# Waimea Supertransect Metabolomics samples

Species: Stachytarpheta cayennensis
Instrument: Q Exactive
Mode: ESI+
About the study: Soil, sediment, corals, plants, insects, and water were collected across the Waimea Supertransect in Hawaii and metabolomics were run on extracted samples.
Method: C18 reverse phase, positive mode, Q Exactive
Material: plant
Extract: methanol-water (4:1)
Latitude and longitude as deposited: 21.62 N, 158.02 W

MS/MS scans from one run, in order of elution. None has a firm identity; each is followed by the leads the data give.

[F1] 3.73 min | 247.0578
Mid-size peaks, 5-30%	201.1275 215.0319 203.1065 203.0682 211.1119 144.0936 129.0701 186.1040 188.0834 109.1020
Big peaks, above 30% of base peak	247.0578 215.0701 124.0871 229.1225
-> Best ion formula, uncertain: C11H12NaO5+. A better scan would help confirm this.

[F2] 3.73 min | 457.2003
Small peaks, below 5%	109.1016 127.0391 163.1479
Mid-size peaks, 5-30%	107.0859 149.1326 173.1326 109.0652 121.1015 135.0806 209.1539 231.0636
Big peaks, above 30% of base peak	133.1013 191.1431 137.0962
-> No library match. Formula candidates: C29H29O5+ 0.74; C21H33N2O7S+ 0.10. Under C29H29O5+: main product ions: 209.1539 C13H21O2+, 191.1431 C13H19O+, 173.1326 C13H17+, 149.1326 C11H17+, 137.0962 C9H13O+, 135.0806 C9H11O+, 133.1013 C10H13+, 121.1015 C9H13+, 109.1016 C8H13+, 109.0652 C7H9O+, 107.0859 C8H11+.

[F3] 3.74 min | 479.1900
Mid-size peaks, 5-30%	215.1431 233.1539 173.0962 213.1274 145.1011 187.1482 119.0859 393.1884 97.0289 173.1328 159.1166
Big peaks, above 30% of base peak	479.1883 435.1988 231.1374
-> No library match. Formula: undetermined. Low-mass fragments fit 173.1328 C13H17+, 159.1166 C12H15+, 145.1011 C11H13+, 119.0859 C9H11+, 97.0289 C5H5O2+.

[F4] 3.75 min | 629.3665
Big peaks, above 30% of base peak	187.1481 85.0290 201.1638 95.0497 163.1480 119.0858 175.1482 213.1642 121.1015 95.0861 107.0860 173.1326 145.1012 199.1484
-> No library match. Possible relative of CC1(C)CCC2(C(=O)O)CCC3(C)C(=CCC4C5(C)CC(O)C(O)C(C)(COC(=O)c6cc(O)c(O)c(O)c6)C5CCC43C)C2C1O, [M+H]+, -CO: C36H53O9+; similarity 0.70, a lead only. Formula candidates: C29H58O12P+ 0.62; C36H53O9+ 0.14. If right, neutral C29H57O12P, [M+H]+. Under C29H58O12P+: fragment formulas: 213.1642 C16H21+, 201.1638 C15H21+, 199.1484 C15H19+, 187.1481 C14H19+, 175.1482 C13H19+, 173.1326 C13H17+, 163.1480 C12H19+, 145.1012 C11H13+, 121.1015 C9H13+, 119.0858 C9H11+, 107.0860 C8H11+, 95.0861 C7H11+, 95.0497 C6H7O+, 85.0290 C4H5O2+.

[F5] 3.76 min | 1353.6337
Big peaks, above 30% of base peak	85.0290 [C4H5O2+] 187.1482 [C14H19+] 467.3159 [C30H43O4+] 203.1432 [C14H19O+] 97.0289 [C5H5O2+] 111.0445 [C6H7O2+] 485.3262 [C30H45O5+] 449.3053 [C30H41O3+] 201.1639 [C15H21+] 83.0498 [C5H7O+] 129.0548 [C6H9O3+] 115.0393 [C5H7O3+] 279.1074 [C11H19O8+] 421.3103 [C29H41O2+]
-> Best ion formula, uncertain: C63H101O31+.

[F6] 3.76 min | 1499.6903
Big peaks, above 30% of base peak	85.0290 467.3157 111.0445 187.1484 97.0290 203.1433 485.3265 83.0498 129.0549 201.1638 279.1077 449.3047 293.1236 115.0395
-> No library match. Formula: undetermined. Low-mass fragments fit 129.0549 C6H9O3+, 115.0395 C5H7O3+, 111.0445 C6H7O2+, 97.0290 C5H5O2+, 85.0290 C4H5O2+, 83.0498 C5H7O+.

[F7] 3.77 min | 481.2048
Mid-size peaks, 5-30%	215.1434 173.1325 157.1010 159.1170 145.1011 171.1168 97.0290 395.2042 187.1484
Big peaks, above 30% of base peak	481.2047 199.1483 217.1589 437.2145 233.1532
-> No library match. Formula candidates: C22H34NaO10+ 0.24. Neutral losses: C3H2O3 to 395.2042. Low-mass fragments fit 173.1325 C13H17+, 171.1168 C13H15+, 159.1170 C12H15+, 157.1010 C12H13+, 145.1011 C11H13+, 97.0290 C5H5O2+.

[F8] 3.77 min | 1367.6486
Mid-size peaks, 5-30%	239.0914 [C12H15O5+] 225.0758 [C11H13O5+]
Big peaks, above 30% of base peak	85.0290 [C4H5O2+] 111.0445 [C6H7O2+] 467.3157 [C30H43O4+] 187.1483 [C14H19+] 203.1432 [C14H19O+] 83.0498 [C5H7O+] 97.0290 [C5H5O2+] 485.3259 [C30H45O5+] 201.1639 [C15H21+] 129.0548 [C6H9O3+] 449.3041 293.1232 [C12H21O8+]
-> Best ion formula, uncertain: C64H103O31+.

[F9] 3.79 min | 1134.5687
Mid-size peaks, 5-30%	453.3364 [C30H45O3+] 389.3201 [C29H41+] 285.1847 [C19H25O2+] 83.0498 [C5H7O+] 177.1638 [C13H21+] 147.0652 [C6H11O4+] 127.0391 [C6H7O3+] 145.0495 [C6H9O4+] 201.1637 [C15H21+] 97.0288 [C5H5O2+] 111.0444 [C6H7O2+]
Big peaks, above 30% of base peak	85.0290 [C4H5O2+] 435.3258 [C30H43O2+] 129.0548 [C6H9O3+]
-> C54H88NO24+; most likely C54H84O24 as [M+NH4]+. No structure assigned.

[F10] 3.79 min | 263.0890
Mid-size peaks, 5-30%	263.0891 [C12H16NaO5+ precursor] 213.0523 203.0679 [C10H12NaO3+ (loss of C2H4O2)] 245.0784 [C12H14NaO4+ (loss of H2O)]
Big peaks, above 30% of base peak	231.0629 [C11H12NaO4+ (loss of CH4O)] 199.0367
-> Best ion formula, uncertain: C12H16NaO5+. Possibly formed in the source.

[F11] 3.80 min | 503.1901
Small peaks, below 5%	85.0290 461.1777 213.0526 187.1482 159.1170 203.0680 485.1028 202.1674 95.0860 145.1011
Mid-size peaks, 5-30%	263.0890 [C12H16NaO5+] 199.0366 [C10H8NaO3+] 201.1638 [C15H21+]
Big peaks, above 30% of base peak	231.0629 [C11H12NaO4+]
-> Best ion formula, uncertain: C24H32NaO10+.

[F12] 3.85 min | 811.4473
Mid-size peaks, 5-30%	449.3061 [C30H41O3+] 421.3112 [C29H41O2+] 159.1170 [C12H15+] 95.0861 [C7H11+] 485.3272 [C30H45O5+] 173.1323 [C13H17+] 145.1012 [C11H13+] 133.1012 [C10H13+]
Big peaks, above 30% of base peak	187.1482 [C14H19+] 85.0290 [C4H5O2+] 203.1432 [C14H19O+] 201.1636 [C15H21+] 467.3162 [C30H43O4+] 129.0549 [C6H9O3+]
-> C42H67O15+; most likely C42H66O15 as [M+H]+. No structure assigned. Class: Prenol lipids.

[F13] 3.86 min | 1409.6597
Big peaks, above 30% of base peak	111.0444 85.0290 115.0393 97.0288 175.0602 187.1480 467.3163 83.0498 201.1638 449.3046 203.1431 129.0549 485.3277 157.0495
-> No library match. Formula: undetermined. Low-mass fragments fit 129.0549 C6H9O3+, 115.0393 C5H7O3+, 111.0444 C6H7O2+, 97.0288 C5H5O2+, 85.0290 C4H5O2+, 83.0498 C5H7O+.

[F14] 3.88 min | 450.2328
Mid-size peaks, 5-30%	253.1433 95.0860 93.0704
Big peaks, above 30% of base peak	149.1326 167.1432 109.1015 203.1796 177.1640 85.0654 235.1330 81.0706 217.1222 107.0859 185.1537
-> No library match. Formula candidates: C20H36NO10+ 0.82. If right, neutral C20H32O10, [M+NH4]+. Under C20H36NO10+: fragment formulas: 253.1433 C14H21O4+, 235.1330 C14H19O3+, 217.1222 C14H17O2+, 203.1796 C15H23+, 185.1537 C11H21O2+, 177.1640 C13H21+, 167.1432 C11H19O+, 149.1326 C11H17+, 109.1015 C8H13+, 107.0859 C8H11+, 95.0860 C7H11+, 93.0704 C7H9+, 85.0654 C5H9O+, 81.0706 C6H9+.

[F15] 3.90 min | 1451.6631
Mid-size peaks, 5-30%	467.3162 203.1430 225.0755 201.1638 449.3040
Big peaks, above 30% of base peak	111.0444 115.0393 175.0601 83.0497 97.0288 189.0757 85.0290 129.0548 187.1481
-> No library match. Formula: undetermined. Low-mass fragments fit 129.0548 C6H9O3+, 115.0393 C5H7O3+, 111.0444 C6H7O2+, 97.0288 C5H5O2+, 85.0290 C4H5O2+, 83.0497 C5H7O+.

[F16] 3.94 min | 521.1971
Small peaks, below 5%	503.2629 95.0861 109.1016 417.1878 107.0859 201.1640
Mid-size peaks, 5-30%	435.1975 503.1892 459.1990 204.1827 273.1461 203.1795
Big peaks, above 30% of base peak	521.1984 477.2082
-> Best ion formula, uncertain: C24H34NaO11+.

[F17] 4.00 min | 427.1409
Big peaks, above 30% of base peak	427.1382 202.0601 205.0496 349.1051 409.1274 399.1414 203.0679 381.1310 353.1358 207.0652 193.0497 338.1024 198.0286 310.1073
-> Reads as metal adduct ion.

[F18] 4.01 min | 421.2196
Small peaks, below 5%	205.1591 [C14H21O+] 203.0526 [C6H12NaO6+] 187.1484 [C14H19+] 245.0424 389.0640 147.1171 [C11H15+] 201.1645 [C15H21+] 145.1011 [C11H13+] 353.1589 [C16H26NaO7+ (loss of C5H8)] 173.1326 [C13H17+] 159.1174 [C12H15+] 119.0858 [C9H11+] 199.1486 [C15H19+]
Big peaks, above 30% of base peak	421.2199 [C21H34NaO7+ precursor]
-> Best ion formula, uncertain: C21H34NaO7+. Class: Prenol lipids.

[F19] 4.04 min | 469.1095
Mid-size peaks, 5-30%	261.1847 85.0290 [C4H5O2+] 105.0703 [C8H9+]
Big peaks, above 30% of base peak	203.1795 469.1101 [C22H22NaO10+ precursor] 95.0860 [C7H11+] 201.1638 231.1744 329.2109 415.2111 127.0392 [C6H7O3+] 109.1015 [C8H13+] 119.0857 [C9H11+] 147.1169 [C11H15+]
-> C22H22NaO10+; most likely C22H22O10 as [M+Na]+. No structure assigned. Another ion of the same compound would help confirm this.

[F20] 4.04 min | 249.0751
Mid-size peaks, 5-30%	231.1379 87.0083 [C3H3O3+] 249.0735 [C11H14NaO5+ precursor] 97.0290 [C5H5O2+] 213.1274 99.0444 [C5H7O2+] 81.0704 [C6H9+] 203.1433
Big peaks, above 30% of base peak	231.0632 [C11H12NaO4+ (loss of H2O)] 127.0392 [C6H7O3+] 199.0365 85.0290 [C4H5O2+] 109.0288 [C6H5O2+] 81.0341 [C5H5O+]
-> C11H14NaO5+; most likely C11H14O5 as [M+Na]+. No structure assigned.

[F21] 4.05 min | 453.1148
Mid-size peaks, 5-30%	197.0209 [C10H6NaO3+] 198.0290 [C10H7NaO3+•] 191.0702 [C11H11O3+] 403.0797 202.0599 [C10H11NaO3+•] 207.1383 391.1143 247.0572 421.0891 [C21H18NaO8+ (loss of CH4O)] 230.0554 [C11H11NaO4+•]
Big peaks, above 30% of base peak	229.0472 [C11H10NaO4+] 453.1153 [C22H22NaO9+ precursor] 245.0420 [C11H10NaO5+] 435.1052 [C22H20NaO8+ (loss of H2O)]
-> C22H22NaO9+; most likely C22H22O9 as [M+Na]+. No structure assigned. A better scan would help confirm this.

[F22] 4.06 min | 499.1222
Mid-size peaks, 5-30%	201.1637 [C15H21+] 413.2158 261.0384 [C11H10NaO6+] 159.1168 [C12H15+] 467.0963 [C22H20NaO10+ (loss of CH4O)] 173.1326 [C13H17+] 203.1795 95.0862 [C7H11+] 145.1010 [C11H13+] 119.0859 [C9H11+]
Big peaks, above 30% of base peak	455.2251 499.1228 [C23H24NaO11+ precursor] 261.0745 [C12H14NaO5+] 251.1618
-> Best ion formula, uncertain: C23H24NaO11+. A better scan would help confirm this.

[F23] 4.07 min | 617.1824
Mid-size peaks, 5-30%	405.0951 [C21H18NaO7+] 373.0677 231.0623 197.0202 199.0371 [C10H8NaO3+] 617.1761 409.1839 191.0706 [C11H11O3+] 189.0553 [C11H9O3+] 599.1728 [C28H32NaO13+ (loss of H2O)] 207.0657 [C11H11O4+] 85.0289 [C4H5O2+]
Big peaks, above 30% of base peak	229.0472 [C11H10NaO4+] 437.1207 [C22H22NaO8+]
-> C28H34NaO14+; most likely C28H34O14 as [M+Na]+. No structure assigned.

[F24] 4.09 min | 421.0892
Mid-size peaks, 5-30%	203.0526 247.0576 [C11H12NaO5+]
Big peaks, above 30% of base peak	229.0471 [C11H10NaO4+] 377.0995 [C20H18NaO6+ (loss of CO2)] 215.0315 [C10H8NaO4+]
-> Best ion formula, uncertain: C21H18NaO8+. Another ion of the same compound would help confirm this.

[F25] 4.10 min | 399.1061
Mid-size peaks, 5-30%	321.0756 [C19H13O5+ (loss of C2H6O3)] 165.0548 [C9H9O3+] 191.0709 [C11H11O3+] 303.0651 [C19H11O4+ (loss of C2H8O4)] 192.0738 349.0696 335.0907 193.0747 275.0703 [C18H11O3+] 189.0546 [C11H9O3+]
Big peaks, above 30% of base peak	193.0496 [C10H9O4+] 207.0652 [C11H11O4+] 175.0390 [C10H7O3+] 147.0441 [C9H7O2+]
-> Best ion formula, uncertain: C21H19O8+.

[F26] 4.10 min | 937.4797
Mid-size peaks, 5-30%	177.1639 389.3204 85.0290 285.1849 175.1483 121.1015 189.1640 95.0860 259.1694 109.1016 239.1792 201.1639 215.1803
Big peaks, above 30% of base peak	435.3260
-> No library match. Formula: undetermined. Low-mass fragments fit 121.1015 C9H13+, 109.1016 C8H13+, 95.0860 C7H11+, 85.0290 C4H5O2+.

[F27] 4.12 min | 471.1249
Small peaks, below 5%	201.0521 [C10H10NaO3+] 217.0477 [C10H10NaO4+] 377.0978 425.1212 [C21H22NaO8+ (loss of CH2O2)] 393.0940 [C20H18NaO7+ (loss of C2H6O3)] 230.0543
Mid-size peaks, 5-30%	421.0898 231.0631 [C11H12NaO4+] 199.0367 [C10H8NaO3+] 198.0287
Big peaks, above 30% of base peak	471.1265 [C22H24NaO10+ precursor] 439.0999 [C21H20NaO9+ (loss of CH4O)] 453.1155 [C22H22NaO9+ (loss of H2O)] 245.0423 [C11H10NaO5+]
-> Best ion formula, uncertain: C22H24NaO10+.

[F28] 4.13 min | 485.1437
Mid-size peaks, 5-30%	199.0366 [C10H8NaO3+] 187.1481 [C14H19+] 425.1198 145.1011 [C11H13+] 159.1167 [C12H15+]
Big peaks, above 30% of base peak	453.1161 [C22H22NaO9+ (loss of CH4O)] 245.0421 [C11H10NaO5+] 435.1055 421.0892 231.0633 [C11H12NaO4+] 213.0158 [C10H6NaO4+] 389.0626 201.1638 [C15H21+] 219.1748 [C15H23O+]
-> C23H26NaO10+; most likely C23H26O10 as [M+Na]+. No structure assigned. A better scan would help confirm this.

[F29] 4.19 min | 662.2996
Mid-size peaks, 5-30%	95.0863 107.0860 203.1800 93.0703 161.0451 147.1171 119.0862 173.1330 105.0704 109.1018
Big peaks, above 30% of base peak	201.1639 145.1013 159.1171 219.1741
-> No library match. Formula candidates: C28H49NNaO15+ 0.14; C30H48NO15+ 0.13. Low-mass fragments fit 173.1330 C13H17+, 161.0451 C6H9O5+, 159.1171 C12H15+, 147.1171 C11H15+, 145.1013 C11H13+, 119.0862 C9H11+, 109.1018 C8H13+, 107.0860 C8H11+, 105.0704 C8H9+, 95.0863 C7H11+, 93.0703 C7H9+.
